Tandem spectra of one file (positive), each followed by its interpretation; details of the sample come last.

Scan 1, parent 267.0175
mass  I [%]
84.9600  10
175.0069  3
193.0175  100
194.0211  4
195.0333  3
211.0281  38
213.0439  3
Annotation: Likely metal adduct ion. RT 335 s.

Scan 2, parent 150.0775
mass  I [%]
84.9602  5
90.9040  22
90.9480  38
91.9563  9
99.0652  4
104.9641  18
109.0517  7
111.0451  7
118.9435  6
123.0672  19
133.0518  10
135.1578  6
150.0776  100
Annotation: Ion formula C6H8N5+; adduct and structure open. RT 182 s.

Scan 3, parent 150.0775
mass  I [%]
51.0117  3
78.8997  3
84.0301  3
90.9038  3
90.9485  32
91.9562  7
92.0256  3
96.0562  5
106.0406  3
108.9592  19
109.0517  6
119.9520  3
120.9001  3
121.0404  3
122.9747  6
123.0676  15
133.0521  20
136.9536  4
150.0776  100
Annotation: Ion C6H8N5+, likely [M+H]+ of C6H7N5; structure open. RT 113 s.

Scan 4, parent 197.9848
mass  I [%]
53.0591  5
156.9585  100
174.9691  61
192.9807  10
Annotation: Likely inorganic or metal-containing ion. RT 117 s.

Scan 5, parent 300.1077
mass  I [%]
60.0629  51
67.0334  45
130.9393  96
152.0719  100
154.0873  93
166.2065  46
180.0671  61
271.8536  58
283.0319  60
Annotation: Tentative composition C13H18NO7+. RT 153 s.

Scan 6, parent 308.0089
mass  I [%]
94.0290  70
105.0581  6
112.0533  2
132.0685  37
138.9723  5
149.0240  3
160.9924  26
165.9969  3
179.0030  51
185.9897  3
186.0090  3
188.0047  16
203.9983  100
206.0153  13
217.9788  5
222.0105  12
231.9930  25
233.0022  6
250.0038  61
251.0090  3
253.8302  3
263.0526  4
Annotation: Small ions: 94.0290 C5H4NO+. RT 322 s.

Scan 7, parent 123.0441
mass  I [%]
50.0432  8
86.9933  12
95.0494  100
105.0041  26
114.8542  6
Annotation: Ion C7H7O2+, likely [M+H]+ of C7H6O2; structure open. RT 152 s.
Peak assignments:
  95.0494 = C6H7O+ (CO lost)
Chance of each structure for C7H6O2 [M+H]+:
  4-hydroxybenzaldehyde, O=Cc1ccc(O)cc1 0.35
  something else 0.65

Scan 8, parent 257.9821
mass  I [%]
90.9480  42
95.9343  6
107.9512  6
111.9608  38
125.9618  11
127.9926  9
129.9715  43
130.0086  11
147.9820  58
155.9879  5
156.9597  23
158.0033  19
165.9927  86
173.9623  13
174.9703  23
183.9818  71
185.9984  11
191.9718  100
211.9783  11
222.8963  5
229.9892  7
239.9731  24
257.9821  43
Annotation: Candidate ion formulas, none certain: C7H4N3O6S+, score 0.14. Mass differences fit H2O to 239.9731, CH2O2 to 211.9783, C2H2O3 to 183.9818. RT 115 s.

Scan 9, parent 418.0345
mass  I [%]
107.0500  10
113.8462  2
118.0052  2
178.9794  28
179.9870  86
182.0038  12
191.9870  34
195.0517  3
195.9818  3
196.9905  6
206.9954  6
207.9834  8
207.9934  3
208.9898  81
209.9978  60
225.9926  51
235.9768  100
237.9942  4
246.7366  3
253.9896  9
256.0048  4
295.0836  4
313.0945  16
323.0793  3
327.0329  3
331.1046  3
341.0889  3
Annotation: Candidate ion formulas, none certain: C17H12N3O8S+, score 0.42. Small ions: 107.0500 C7H7O+. RT 336 s.

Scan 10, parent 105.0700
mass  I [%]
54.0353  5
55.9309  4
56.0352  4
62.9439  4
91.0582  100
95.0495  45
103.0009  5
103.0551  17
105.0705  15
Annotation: Ion formula C8H9+; adduct and structure open. Possibly formed in the source. Some main peaks are unassigned, so the spectrum may be mixed. RT 285 s.

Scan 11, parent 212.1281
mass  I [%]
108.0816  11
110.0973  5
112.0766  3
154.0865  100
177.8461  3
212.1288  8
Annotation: Ion C11H18NO3+, likely [M+H]+ of C11H17NO3; structure open. RT 100 s.
Peak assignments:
  108.0816 = C7H10N+
  110.0973 = C7H12N+
  154.0865 = C8H12NO2+ (C3H6O lost)
  212.1288 = C11H18NO3+ (precursor)

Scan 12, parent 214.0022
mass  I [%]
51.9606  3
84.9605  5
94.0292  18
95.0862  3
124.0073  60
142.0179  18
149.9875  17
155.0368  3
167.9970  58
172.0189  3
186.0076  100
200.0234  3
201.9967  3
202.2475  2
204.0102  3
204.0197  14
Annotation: Mass differences fit CO to 186.0076, CH2O2 to 167.9970, CH2O2 + H2O to 149.9875. Small ions: 94.0292 C5H4NO+. RT 320 s.

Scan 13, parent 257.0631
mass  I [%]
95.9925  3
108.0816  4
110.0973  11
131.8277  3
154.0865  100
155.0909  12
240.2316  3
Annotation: No annotation. RT 68 s.

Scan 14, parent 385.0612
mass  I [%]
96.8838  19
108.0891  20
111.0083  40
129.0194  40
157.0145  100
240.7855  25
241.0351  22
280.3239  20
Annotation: Tentative composition C12H17O14+. RT 73 s.
Peak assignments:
  111.0083 = C5H3O3+
  129.0194 = C5H5O4+
  157.0145 = C6H5O5+
  241.0351 = C10H9O7+
Chance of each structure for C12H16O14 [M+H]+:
  O=C(O)CC(O)(CC(=O)OC(C(=O)O)C(O)C(O)C(O)C(=O)O)C(=O)O 0.42
  something else 0.58

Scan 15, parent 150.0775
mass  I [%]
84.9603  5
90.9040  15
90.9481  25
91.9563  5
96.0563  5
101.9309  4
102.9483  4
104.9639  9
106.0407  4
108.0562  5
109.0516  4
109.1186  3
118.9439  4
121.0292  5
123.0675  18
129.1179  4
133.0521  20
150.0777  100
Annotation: Ion formula C6H8N5+; adduct and structure open. RT 161 s.

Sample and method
Mass spectrometer: Thermo Fusion
Run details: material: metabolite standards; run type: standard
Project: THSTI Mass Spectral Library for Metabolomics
Tags: metabolomics, standards
